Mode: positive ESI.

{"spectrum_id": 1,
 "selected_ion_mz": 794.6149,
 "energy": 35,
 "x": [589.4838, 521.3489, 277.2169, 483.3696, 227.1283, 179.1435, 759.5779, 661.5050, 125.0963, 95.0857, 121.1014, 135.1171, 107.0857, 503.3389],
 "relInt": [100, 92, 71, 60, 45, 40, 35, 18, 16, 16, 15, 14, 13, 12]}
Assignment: Neutral losses: H2O + NH3 to 759.5779. By mass alone: 125.0963 C8H13O+, 107.0857 C8H11+, 95.0857 C7H11+. Eluted at 5.9 min.

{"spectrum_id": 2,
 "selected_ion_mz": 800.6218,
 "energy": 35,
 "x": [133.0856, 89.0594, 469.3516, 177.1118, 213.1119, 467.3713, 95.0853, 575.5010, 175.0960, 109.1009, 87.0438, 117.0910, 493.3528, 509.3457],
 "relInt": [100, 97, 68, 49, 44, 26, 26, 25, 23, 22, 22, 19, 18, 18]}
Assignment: By mass alone: 117.0910 C6H13O2+, 109.1009 C8H13+, 95.0853 C7H11+, 89.0594 C4H9O2+, 87.0438 C4H7O2+. Commonly read as 89.0594 (polyethylene glycol unit), though other structures fit. The spectrum may be mixed. Eluted at 5.9 min.

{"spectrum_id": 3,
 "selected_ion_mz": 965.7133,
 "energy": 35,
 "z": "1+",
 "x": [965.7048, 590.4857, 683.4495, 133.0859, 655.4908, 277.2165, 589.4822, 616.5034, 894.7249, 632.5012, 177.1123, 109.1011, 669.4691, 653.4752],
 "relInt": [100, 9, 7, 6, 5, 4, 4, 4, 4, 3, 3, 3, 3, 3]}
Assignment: By mass alone: 109.1011 C8H13+. The spectrum may be mixed. Eluted at 6.0 min.

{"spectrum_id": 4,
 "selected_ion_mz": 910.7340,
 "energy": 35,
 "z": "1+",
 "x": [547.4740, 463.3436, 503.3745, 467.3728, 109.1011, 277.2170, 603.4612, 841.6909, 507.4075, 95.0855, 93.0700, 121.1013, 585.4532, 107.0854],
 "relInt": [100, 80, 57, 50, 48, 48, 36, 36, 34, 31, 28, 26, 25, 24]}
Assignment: By mass alone: 109.1011 C8H13+, 107.0854 C8H11+, 95.0855 C7H11+, 93.0700 C7H9+. Eluted at 6.0 min.

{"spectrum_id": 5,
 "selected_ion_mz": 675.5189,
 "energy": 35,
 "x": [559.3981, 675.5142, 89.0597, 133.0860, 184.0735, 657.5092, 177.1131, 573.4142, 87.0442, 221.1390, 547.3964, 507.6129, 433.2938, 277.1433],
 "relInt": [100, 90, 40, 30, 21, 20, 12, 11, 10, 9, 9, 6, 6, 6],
 "label": ["C32H56NaO6+", "C39H72NaO7+ (precursor)", "", "", "C9H12O4+•", "C39H70NaO6+", "", "C33H58NaO6+", "C4H7O2+", "", "C31H56NaO6+", "", "C24H42NaO5+", "C16H21O4+"]}
Assignment: Ion formula probably C39H72NaO7+. Another ion of the same compound would help confirm this. Eluted at 6.0 min.

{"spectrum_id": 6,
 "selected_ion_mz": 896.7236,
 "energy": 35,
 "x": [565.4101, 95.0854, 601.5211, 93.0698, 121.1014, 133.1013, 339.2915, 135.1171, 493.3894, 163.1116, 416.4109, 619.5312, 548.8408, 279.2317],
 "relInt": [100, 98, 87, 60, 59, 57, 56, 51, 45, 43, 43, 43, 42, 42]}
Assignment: By mass alone: 163.1116 C11H15O+, 95.0854 C7H11+, 93.0698 C7H9+. Eluted at 6.0 min.

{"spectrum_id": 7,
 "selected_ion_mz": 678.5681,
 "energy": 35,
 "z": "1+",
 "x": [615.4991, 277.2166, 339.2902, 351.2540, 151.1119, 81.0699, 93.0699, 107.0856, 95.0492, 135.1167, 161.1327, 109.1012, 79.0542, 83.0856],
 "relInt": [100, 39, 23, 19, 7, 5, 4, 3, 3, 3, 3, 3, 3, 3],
 "label": ["C39H67O5+", "C18H29O2+", "C21H39O3+", "C21H35O4+", "C10H15O+", "C6H9+", "C7H9+", "", "", "", "", "", "", ""]}
Assignment: Ion C41H76NO6+, likely [M+NH4]+ of C41H72O6; structure open. Likely class: Glycerolipids. Eluted at 6.0 min.

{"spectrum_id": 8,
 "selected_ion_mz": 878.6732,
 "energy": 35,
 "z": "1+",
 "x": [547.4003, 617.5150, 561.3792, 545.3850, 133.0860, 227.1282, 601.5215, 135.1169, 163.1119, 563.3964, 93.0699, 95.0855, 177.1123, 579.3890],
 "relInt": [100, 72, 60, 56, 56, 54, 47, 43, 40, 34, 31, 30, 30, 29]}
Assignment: By mass alone: 163.1119 C11H15O+, 95.0855 C7H11+, 93.0699 C7H9+. Eluted at 6.0 min.

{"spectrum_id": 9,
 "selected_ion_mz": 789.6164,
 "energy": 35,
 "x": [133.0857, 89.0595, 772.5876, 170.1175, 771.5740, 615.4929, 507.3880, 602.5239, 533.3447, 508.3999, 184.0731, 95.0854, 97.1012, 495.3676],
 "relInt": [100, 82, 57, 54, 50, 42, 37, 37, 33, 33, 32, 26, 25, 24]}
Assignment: Neutral losses: NH3 to 772.5876. By mass alone: 170.1175 C9H16NO2+, 97.1012 C7H13+, 95.0854 C7H11+, 89.0595 C4H9O2+. Commonly read as 89.0595 (polyethylene glycol unit), though other structures fit. Eluted at 6.0 min.

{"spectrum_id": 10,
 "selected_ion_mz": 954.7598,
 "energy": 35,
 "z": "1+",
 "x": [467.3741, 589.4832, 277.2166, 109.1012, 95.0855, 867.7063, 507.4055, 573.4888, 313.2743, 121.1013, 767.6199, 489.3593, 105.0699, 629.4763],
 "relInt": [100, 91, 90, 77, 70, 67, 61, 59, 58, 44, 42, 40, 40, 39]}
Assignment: By mass alone: 109.1012 C8H13+, 105.0699 C8H9+, 95.0855 C7H11+. Eluted at 6.0 min.

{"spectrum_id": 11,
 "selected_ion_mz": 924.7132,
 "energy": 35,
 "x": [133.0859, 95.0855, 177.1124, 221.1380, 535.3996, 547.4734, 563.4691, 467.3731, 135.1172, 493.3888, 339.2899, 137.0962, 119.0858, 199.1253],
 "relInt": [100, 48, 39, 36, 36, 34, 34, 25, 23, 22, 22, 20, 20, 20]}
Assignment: By mass alone: 137.0962 C9H13O+, 119.0858 C9H11+, 95.0855 C7H11+. The spectrum may be mixed. Eluted at 6.0 min.

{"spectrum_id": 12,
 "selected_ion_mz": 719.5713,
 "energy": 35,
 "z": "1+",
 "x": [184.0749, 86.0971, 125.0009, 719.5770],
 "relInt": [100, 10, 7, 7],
 "label": ["C12H10NO+", "C5H12N+", "", "C39H80N2O7P+ (precursor)"]}
Assignment: Ion C39H80N2O7P+, likely [M+H]+ of C39H79N2O7P; structure open. Eluted at 6.0 min.

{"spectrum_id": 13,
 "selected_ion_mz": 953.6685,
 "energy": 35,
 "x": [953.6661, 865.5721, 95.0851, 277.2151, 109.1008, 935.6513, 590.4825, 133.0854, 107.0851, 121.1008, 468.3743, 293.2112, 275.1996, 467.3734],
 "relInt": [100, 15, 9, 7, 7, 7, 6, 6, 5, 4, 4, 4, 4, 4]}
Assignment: By mass alone: 109.1008 C8H13+, 107.0851 C8H11+, 95.0851 C7H11+. The spectrum may be mixed. Eluted at 6.1 min.

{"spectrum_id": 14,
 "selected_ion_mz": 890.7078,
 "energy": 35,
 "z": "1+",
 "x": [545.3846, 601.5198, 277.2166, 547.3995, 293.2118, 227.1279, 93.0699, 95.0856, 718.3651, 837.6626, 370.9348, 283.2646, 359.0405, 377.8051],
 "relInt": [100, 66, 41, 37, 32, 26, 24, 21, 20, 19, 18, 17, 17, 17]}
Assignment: By mass alone: 95.0856 C7H11+, 93.0699 C7H9+. Eluted at 6.1 min.

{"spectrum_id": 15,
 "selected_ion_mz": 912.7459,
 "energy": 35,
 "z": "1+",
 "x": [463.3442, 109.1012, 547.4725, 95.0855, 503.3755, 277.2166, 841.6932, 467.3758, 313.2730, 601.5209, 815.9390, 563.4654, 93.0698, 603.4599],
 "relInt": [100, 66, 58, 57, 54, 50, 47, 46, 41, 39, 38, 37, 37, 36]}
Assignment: By mass alone: 109.1012 C8H13+, 95.0855 C7H11+, 93.0698 C7H9+. Eluted at 6.1 min.

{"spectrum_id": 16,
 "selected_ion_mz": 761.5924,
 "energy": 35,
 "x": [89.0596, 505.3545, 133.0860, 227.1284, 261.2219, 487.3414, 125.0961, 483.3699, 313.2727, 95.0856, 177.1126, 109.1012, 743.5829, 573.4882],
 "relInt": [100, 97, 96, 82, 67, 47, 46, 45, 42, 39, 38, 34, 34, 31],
 "label": ["", "", "", "C12H19O4+", "C18H29O+", "C28H48NaO5+", "C8H13O+", "C28H51O6+", "C19H37O3+", "C7H11+", "", "C8H13+", "C44H80NaO7+", "C37H65O4+"]}
Assignment: Ion formula probably C44H82NaO8+. The call may need more than this one scan. Eluted at 6.1 min.

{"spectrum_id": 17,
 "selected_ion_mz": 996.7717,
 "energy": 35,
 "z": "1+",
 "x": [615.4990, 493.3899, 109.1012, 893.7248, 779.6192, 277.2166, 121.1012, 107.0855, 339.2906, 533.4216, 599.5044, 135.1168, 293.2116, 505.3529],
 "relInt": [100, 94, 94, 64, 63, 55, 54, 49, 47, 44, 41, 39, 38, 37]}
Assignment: By mass alone: 109.1012 C8H13+, 107.0855 C8H11+. Eluted at 6.1 min.

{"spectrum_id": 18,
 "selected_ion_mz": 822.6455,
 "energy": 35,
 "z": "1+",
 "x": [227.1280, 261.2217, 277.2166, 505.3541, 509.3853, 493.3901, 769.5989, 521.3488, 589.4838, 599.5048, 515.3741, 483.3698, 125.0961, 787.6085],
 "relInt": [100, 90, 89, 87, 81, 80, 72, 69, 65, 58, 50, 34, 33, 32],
 "label": ["C12H19O4+", "C18H29O+", "C18H29O2+", "C30H49O6+", "C30H53O6+", "C30H53O5+", "C48H81O7+", "C30H49O7+", "C37H65O5+", "C39H67O4+", "", "C28H51O6+", "C8H13O+", "C48H83O8+"]}
Assignment: Ion formula probably C48H88NO9+. Eluted at 6.1 min.

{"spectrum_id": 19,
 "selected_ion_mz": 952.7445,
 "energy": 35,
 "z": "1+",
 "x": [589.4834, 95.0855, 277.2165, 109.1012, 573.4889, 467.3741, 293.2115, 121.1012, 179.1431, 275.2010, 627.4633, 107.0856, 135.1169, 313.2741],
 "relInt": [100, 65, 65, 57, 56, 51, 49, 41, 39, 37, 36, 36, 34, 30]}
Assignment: By mass alone: 109.1012 C8H13+, 107.0856 C8H11+, 95.0855 C7H11+. Eluted at 6.1 min.

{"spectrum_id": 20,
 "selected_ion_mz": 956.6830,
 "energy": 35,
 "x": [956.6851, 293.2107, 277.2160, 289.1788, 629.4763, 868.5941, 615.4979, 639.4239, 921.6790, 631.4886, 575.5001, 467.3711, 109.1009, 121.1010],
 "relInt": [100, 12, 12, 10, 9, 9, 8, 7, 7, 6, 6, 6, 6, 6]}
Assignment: By mass alone: 109.1009 C8H13+. The spectrum may be mixed. Eluted at 6.1 min.

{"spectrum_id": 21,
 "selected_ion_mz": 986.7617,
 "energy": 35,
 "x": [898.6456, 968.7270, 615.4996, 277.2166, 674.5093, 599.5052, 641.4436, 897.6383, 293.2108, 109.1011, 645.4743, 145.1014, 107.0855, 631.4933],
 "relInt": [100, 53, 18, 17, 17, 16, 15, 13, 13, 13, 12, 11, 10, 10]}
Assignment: By mass alone: 145.1014 C11H13+, 109.1011 C8H13+, 107.0855 C8H11+. Eluted at 6.1 min.

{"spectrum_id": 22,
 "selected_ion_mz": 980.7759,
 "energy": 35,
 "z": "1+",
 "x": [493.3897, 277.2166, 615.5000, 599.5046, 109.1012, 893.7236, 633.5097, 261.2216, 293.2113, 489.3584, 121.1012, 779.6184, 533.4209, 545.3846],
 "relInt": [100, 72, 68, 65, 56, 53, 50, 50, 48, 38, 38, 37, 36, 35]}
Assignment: By mass alone: 109.1012 C8H13+. Eluted at 6.2 min.

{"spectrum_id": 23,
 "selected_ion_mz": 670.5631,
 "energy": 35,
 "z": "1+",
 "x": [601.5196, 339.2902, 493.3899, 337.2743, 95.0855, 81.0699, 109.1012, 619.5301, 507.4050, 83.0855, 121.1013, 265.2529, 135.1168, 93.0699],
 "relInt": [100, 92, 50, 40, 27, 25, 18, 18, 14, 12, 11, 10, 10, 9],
 "label": ["", "C21H39O3+", "", "C21H37O3+", "C7H11+", "C6H9+", "C8H13+", "", "", "C6H11+", "", "C18H33O+", "", "C7H9+"]}
Assignment: Composition C39H76NO7+; not identified further. Eluted at 6.2 min.

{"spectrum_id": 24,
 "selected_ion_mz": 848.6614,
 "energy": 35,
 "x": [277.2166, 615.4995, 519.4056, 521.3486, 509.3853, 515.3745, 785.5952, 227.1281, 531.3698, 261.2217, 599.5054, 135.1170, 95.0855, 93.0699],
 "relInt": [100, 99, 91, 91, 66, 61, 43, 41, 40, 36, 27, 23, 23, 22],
 "label": ["C18H29O2+", "C39H67O5+", "C32H55O5+", "C30H49O7+", "C30H53O6+", "C32H51O5+", "C48H81O8+", "C12H19O4+", "C32H51O6+", "C18H29O+", "C39H67O4+", "", "C7H11+", "C7H9+"]}
Assignment: Ion formula probably C50H90NO9+. Eluted at 6.2 min.

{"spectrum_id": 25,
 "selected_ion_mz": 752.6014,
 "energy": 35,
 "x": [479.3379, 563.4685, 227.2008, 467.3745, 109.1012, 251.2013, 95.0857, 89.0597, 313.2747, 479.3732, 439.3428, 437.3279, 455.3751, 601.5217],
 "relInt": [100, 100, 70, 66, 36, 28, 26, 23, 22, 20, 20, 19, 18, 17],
 "label": ["C28H47O6+", "C35H63O5+", "C14H27O2+", "C28H51O5+", "C8H13+", "C16H27O2+", "C7H11+", "", "C19H37O3+", "C29H51O5+", "C26H47O5+", "C26H45O5+", "C27H51O5+", ""]}
Assignment: Ion formula probably C44H82NO8+. Eluted at 6.2 min.

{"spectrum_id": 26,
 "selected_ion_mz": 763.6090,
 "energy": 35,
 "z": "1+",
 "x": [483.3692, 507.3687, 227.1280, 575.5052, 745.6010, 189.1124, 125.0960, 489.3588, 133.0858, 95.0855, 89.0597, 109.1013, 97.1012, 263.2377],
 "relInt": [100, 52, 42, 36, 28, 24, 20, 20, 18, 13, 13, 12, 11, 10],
 "label": ["C28H51O6+", "C30H51O6+", "C12H19O4+", "C37H67O4+", "C46H81O7+", "C9H17O4+", "C8H13O+", "C30H49O5+", "", "C7H11+", "", "C8H13+", "C7H13+", "C18H31O+"]}
Assignment: Ion formula probably C46H83O8+. Eluted at 6.2 min.

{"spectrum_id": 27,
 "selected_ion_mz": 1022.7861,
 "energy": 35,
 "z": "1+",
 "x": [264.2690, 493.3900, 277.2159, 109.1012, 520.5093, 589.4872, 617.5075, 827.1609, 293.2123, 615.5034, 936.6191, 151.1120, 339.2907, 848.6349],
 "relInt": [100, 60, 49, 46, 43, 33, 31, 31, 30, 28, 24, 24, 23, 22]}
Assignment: By mass alone: 151.1120 C10H15O+, 109.1012 C8H13+. Eluted at 6.2 min.

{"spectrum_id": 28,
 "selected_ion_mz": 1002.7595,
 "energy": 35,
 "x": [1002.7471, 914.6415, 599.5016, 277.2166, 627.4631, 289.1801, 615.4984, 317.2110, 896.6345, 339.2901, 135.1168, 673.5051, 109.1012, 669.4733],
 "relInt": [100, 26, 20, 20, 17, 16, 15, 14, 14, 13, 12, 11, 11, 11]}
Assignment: By mass alone: 109.1012 C8H13+. Eluted at 6.2 min.

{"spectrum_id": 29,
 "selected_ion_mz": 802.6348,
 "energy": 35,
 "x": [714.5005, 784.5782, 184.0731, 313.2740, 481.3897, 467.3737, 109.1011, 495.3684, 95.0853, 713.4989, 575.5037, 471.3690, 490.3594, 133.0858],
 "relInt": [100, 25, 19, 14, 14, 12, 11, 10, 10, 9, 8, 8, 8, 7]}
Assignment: Ion formula probably C45H89NO8P+. A better scan would help confirm this. The spectrum may be mixed. Eluted at 6.2 min.

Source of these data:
Sample origin: Homo sapiens
Mass spectrometer: Obitrap ID-X Tribrid
Study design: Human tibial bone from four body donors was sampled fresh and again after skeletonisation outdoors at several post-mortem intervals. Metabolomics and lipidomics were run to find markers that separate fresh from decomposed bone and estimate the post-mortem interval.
Material: tibial bone
Clinical group: deceased body donor
Decomposition stage: Fresh
Time: 2-10 days (fresh, pre-placement)
Method: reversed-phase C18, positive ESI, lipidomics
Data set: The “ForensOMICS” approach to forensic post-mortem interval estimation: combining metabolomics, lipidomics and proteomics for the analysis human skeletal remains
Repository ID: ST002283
